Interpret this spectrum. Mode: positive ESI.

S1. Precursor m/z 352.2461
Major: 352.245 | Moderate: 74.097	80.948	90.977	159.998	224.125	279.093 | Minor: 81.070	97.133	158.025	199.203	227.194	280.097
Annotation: The ion is C18H35NNaO4+. Another ion of the same compound would help confirm this. RT = 4.2 min

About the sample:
Species: Homo sapiens
Instrument: Q Exactive
Study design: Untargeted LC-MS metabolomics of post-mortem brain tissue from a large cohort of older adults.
Material: brain tissue
Study: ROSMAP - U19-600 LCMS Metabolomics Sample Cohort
Tags: brain
